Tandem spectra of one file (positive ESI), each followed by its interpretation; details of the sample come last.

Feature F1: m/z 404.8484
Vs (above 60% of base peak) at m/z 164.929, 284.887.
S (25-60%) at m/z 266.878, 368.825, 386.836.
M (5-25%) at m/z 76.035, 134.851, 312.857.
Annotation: Likely inorganic or metal-containing ion. Estimated probability 0.80.

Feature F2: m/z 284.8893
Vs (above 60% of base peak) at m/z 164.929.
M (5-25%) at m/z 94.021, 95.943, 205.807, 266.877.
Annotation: Likely inorganic or metal-containing ion. Estimated probability 0.65.

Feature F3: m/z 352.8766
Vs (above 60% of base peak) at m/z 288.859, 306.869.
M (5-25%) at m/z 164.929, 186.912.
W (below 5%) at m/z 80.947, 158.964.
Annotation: Likely inorganic or metal-containing ion. Estimated probability 0.80.

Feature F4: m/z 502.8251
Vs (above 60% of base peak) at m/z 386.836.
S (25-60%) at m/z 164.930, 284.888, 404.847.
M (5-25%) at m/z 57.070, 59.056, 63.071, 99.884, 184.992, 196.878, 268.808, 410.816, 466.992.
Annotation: Likely inorganic or metal-containing ion. Estimated probability 0.80.

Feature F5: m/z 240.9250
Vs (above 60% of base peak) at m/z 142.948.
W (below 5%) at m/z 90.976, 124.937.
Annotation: Likely salt cluster ion: C2H5O6PNa2K+. Estimated probability 0.97.

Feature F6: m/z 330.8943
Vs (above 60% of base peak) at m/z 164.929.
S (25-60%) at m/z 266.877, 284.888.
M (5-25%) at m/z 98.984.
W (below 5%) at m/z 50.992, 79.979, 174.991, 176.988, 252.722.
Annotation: Likely inorganic or metal-containing ion. Estimated probability 0.80.

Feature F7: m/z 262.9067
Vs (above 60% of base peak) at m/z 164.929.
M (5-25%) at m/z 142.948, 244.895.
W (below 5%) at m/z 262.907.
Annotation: Likely inorganic or metal-containing ion. Estimated probability 0.80.

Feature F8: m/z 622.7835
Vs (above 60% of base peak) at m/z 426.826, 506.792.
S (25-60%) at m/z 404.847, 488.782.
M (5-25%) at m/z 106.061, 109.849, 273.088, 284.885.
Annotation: Likely inorganic or metal-containing ion. Estimated probability 0.65.

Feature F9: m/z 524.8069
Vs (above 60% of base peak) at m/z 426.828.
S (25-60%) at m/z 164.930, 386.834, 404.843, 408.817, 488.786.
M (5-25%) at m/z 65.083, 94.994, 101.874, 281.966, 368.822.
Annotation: Likely inorganic or metal-containing ion. Estimated probability 0.65.

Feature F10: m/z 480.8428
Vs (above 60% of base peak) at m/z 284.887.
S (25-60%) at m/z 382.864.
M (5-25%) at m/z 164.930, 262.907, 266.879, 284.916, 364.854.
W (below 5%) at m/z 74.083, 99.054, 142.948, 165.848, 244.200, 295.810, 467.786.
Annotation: Likely inorganic or metal-containing ion. Estimated probability 0.80.

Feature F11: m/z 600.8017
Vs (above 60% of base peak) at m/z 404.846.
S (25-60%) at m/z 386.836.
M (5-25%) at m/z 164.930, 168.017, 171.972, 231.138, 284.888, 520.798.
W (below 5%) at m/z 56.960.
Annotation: Likely inorganic or metal-containing ion. Estimated probability 0.80.

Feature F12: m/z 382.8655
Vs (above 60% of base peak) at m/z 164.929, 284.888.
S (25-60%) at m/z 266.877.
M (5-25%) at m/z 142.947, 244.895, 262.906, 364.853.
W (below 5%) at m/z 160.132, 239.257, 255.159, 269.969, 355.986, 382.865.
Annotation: Likely inorganic or metal-containing ion. Estimated probability 0.80.

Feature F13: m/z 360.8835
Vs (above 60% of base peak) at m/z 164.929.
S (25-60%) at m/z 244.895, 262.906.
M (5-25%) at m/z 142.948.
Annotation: Likely inorganic or metal-containing ion. Estimated probability 0.80.

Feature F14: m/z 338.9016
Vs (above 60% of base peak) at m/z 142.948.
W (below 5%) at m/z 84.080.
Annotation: Likely salt cluster ion: C4H8O8PNa2K2+. Estimated probability 0.78.

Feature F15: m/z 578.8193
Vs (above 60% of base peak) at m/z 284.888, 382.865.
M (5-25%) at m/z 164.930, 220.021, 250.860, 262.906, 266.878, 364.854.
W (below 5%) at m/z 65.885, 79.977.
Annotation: Likely inorganic or metal-containing ion. Estimated probability 0.80.

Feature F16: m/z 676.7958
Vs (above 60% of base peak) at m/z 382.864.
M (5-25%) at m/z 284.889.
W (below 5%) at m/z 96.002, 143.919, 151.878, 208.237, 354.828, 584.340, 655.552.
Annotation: Likely inorganic or metal-containing ion. Estimated probability 0.65.

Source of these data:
Species: Homo sapiens
Acquired on: Thermo Q Exactive Orbitrap
Run details: extract: butanol-methanol 1:1; material: prostate cancer cells; strain: CWR22res; genotype: empty vector control; chromatography: Reversed phase; Acquity CSH C18 (100 x 2.1mm, 1.7um); condition: CWR22res_EV
Title: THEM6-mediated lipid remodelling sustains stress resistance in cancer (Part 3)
